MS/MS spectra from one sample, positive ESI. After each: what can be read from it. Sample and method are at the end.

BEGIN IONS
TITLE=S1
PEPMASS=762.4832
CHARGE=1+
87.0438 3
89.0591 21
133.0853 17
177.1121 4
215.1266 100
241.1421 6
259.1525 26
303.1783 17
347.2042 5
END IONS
Ion C35H72NO16+, likely [M+NH4]+ of C35H68O16; structure open. Observed at 6.2 min.
Assigned peaks: m/z 347.2042 C17H31O7+ | m/z 303.1783 C15H27O6+ | m/z 259.1525 C13H23O5+ | m/z 241.1421 C13H21O4+ | m/z 215.1266 C11H19O4+ | m/z 177.1121 C8H17O4+ | m/z 89.0591 C4H9O2+

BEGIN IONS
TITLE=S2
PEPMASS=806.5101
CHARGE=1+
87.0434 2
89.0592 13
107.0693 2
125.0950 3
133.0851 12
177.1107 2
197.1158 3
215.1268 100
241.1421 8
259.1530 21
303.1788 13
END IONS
Best ion formula, uncertain: C37H76NO17+. Observed at 6.3 min.
Assigned peaks: m/z 303.1788 C15H27O6+ | m/z 259.1530 C13H23O5+ | m/z 241.1421 C13H21O4+ | m/z 215.1268 C11H19O4+ | m/z 89.0592 C4H9O2+

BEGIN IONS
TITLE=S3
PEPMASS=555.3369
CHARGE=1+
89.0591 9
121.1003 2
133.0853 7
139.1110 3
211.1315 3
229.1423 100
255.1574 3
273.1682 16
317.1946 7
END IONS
Tentatively O=C(CCCCCCCCC(=O)OCCOCCOCCOCCO)OCCOCCOCCOCCO or a related isomer (C26H50O12, [M+H]+). Observed at 6.5 min.
Chance of each structure for C26H50O12 [M+H]+: O=C(CCCCCCCCC(=O)OCCOCCOCCOCCO)OCCOCCOCCOCCO: 41% | O=C(O)CCCCCCCCC(=O)OCCOCCOCCOCCOCCOCCOCCOCCO (in silico): 8% | not listed: 51%
Assigned peaks: m/z 317.1946 C16H29O6+ | m/z 273.1682 C14H25O5+ | m/z 229.1423 C12H21O4+ | m/z 89.0591 C4H9O2+

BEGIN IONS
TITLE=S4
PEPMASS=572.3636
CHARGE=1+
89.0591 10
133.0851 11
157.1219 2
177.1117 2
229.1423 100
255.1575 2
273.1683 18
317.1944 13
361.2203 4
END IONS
[M+NH4]+ of C26H50O12; best candidate, uncertain: O=C(CCCCCCCCC(=O)OCCOCCOCCOCCO)OCCOCCOCCOCCO. Observed at 6.5 min.
Chance of each structure for C26H50O12 [M+NH4]+: O=C(CCCCCCCCC(=O)OCCOCCOCCOCCO)OCCOCCOCCOCCO: 67% | not listed: 33%
Assigned peaks: m/z 273.1683 C14H25O5+ | m/z 229.1423 C12H21O4+ | m/z 89.0591 C4H9O2+

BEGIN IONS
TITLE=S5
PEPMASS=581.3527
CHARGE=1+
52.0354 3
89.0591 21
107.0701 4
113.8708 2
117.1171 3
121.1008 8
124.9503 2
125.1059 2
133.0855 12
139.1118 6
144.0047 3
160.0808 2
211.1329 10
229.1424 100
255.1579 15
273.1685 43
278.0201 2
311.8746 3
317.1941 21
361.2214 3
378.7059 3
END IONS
Best ion formula, uncertain: C28H53O12+. Observed at 6.5 min.
Assigned peaks: m/z 317.1941 C16H29O6+ | m/z 273.1685 C14H25O5+ | m/z 255.1579 C14H23O4+ | m/z 229.1424 C12H21O4+ | m/z 139.1118 C9H15O+ | m/z 121.1008 C9H13+ | m/z 89.0591 C4H9O2+

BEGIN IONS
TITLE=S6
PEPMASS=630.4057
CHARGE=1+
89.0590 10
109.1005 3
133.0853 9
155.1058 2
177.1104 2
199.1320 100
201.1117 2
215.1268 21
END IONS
Ion C29H60NO13+, likely [M+NH4]+ of C29H56O13; structure open. Observed at 6.6 min.
Assigned peaks: m/z 215.1268 C11H19O4+ | m/z 199.1320 C11H19O3+ | m/z 89.0590 C4H9O2+

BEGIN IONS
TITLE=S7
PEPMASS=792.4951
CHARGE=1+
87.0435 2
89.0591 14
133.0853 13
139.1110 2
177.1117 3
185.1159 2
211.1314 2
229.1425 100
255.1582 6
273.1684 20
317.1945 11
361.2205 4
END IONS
Ion C36H74NO17+, likely [M+NH4]+ of C36H70O17; structure open. Observed at 6.7 min.
Assigned peaks: m/z 317.1945 C16H29O6+ | m/z 273.1684 C14H25O5+ | m/z 255.1582 C14H23O4+ | m/z 229.1425 C12H21O4+ | m/z 89.0591 C4H9O2+

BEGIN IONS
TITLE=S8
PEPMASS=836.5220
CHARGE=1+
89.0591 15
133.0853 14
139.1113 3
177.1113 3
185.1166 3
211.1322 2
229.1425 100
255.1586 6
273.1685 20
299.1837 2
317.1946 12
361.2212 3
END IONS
Ion C38H78NO18+, likely [M+NH4]+ of C38H74O18; structure open. Observed at 6.8 min.
Chance of each structure for C38H74O18 [M+NH4]+: O=C(O)CCCCCCCCC(=O)OCCOCCOCCOCCOCCOCCOCCOCCOCCOCCOCCOCCOCCOCCO (in silico): 9% | O=C(CCCCCCCCC(=O)OCCOCCOCCOCCOCCOCCOCCO)OCCOCCOCCOCCOCCOCCOCCO (in silico): 4% | not listed: 87%
Assigned peaks: m/z 317.1946 C16H29O6+ | m/z 273.1685 C14H25O5+ | m/z 255.1586 C14H23O4+ | m/z 229.1425 C12H21O4+ | m/z 89.0591 C4H9O2+

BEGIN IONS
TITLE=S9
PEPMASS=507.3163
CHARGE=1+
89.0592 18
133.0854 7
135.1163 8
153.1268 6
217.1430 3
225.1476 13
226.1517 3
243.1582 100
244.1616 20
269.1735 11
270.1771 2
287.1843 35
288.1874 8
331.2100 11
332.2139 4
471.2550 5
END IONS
Low-mass fragments fit 153.1268 C10H17O+, 135.1163 C10H15+, 89.0592 C4H9O2+. Commonly read as 89.0592 (polyethylene glycol unit), though other structures fit. Observed at 6.9 min.

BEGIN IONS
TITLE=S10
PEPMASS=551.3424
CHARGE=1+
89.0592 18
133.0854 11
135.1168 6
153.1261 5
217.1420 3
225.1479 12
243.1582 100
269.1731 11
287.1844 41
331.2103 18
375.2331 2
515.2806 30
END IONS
Best ion formula, uncertain: C27H51O11+. This ion alone may not settle the call. Observed at 7.0 min.
Assigned peaks: m/z 331.2103 C17H31O6+ | m/z 287.1844 C15H27O5+ | m/z 269.1731 C15H25O4+ | m/z 243.1582 C13H23O4+ | m/z 225.1479 C13H21O3+ | m/z 153.1261 C10H17O+ | m/z 135.1168 C10H15+ | m/z 89.0592 C4H9O2+

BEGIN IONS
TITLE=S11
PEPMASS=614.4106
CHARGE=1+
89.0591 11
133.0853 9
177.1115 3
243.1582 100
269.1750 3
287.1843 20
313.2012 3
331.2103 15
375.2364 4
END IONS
Ion C29H60NO12+, likely [M+NH4]+ of C29H56O12; structure open. Observed at 7.0 min.
Assigned peaks: m/z 331.2103 C17H31O6+ | m/z 287.1843 C15H27O5+ | m/z 243.1582 C13H23O4+ | m/z 89.0591 C4H9O2+

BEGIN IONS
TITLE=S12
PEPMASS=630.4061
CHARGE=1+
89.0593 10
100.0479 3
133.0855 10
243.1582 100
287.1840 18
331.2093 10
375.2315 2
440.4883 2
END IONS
Ion C29H60NO13+, likely [M+NH4]+ of C29H56O13; structure open. Observed at 7.0 min.
Chance of each structure for C29H56O13 [M+NH4]+: O=C(O)CCCCCCCCCC(=O)OCCOCCOCCOCCOCCOCCOCCOCCOCCO (in silico): 9% | O=C(CCCCCCCCCC(=O)OCCOCCOCCOCCOCCO)OCCOCCOCCOCCO (in silico): 3% | not listed: 88%
Assigned peaks: m/z 331.2093 C17H31O6+ | m/z 287.1840 C15H27O5+ | m/z 243.1582 C13H23O4+ | m/z 89.0593 C4H9O2+

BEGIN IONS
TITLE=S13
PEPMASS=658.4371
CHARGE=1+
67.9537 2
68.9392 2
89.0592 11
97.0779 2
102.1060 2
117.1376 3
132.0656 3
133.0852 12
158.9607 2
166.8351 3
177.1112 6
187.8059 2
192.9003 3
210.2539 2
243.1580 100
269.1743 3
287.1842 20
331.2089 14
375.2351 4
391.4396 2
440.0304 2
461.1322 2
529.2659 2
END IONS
Ranked ion formulas (unconfirmed): C31H64NO13+ 0.60. The first would be C31H60O13 as [M+NH4]+. Assuming C31H64NO13+: fragments: 331.2089 C17H31O6+, 287.1842 C15H27O5+, 243.1580 C13H23O4+, 177.1112 C8H17O4+, 89.0592 C4H9O2+. Observed at 7.0 min.

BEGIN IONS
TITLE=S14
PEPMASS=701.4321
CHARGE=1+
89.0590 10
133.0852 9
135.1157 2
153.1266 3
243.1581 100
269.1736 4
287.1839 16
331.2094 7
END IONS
Best ion formula, uncertain: C33H65O15+. This ion alone may not settle the call. Observed at 7.1 min.
Assigned peaks: m/z 331.2094 C17H31O6+ | m/z 287.1839 C15H27O5+ | m/z 243.1581 C13H23O4+ | m/z 89.0590 C4H9O2+

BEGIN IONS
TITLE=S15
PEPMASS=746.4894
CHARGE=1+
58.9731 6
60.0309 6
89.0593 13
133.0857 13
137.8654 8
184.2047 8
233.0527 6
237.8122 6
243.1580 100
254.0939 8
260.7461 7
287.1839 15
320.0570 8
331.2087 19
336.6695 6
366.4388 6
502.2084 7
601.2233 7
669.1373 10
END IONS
Ranked ion formulas (unconfirmed): C35H72NO15+ 0.28. Low-mass fragments fit 89.0593 C4H9O2+. Observed at 7.1 min.

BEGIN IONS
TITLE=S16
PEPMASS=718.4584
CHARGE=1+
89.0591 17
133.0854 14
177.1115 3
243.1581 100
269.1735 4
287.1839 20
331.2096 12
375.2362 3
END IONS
Ion C33H68NO15+, likely [M+NH4]+ of C33H64O15; structure open. Observed at 7.1 min.
Assigned peaks: m/z 331.2096 C17H31O6+ | m/z 287.1839 C15H27O5+ | m/z 269.1735 C15H25O4+ | m/z 243.1581 C13H23O4+ | m/z 89.0591 C4H9O2+

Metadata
Source given for the study: environmental samples
Acquired on: LTQ Orbitrap Elite
Study design: Coastal water and aerosol were sampled near a polluted river mouth and a reference pier to test whether coastal water pollution transfers to the air in sea spray aerosol. Non-targeted LC-MS/MS profiled dissolved organic matter in water and aerosol extracts from several sites.
Preparation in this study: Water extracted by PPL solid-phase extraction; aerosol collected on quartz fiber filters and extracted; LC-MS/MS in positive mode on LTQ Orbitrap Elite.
This injection: material: seawater or river water; setting: pier ocean water; site: Imperial Beach; latitude and longitude as deposited: 32.58 N, 117.14 W; extract: PPL solid-phase extraction; method: LC-MS/MS positive mode, LTQ Orbitrap Elite
Dataset: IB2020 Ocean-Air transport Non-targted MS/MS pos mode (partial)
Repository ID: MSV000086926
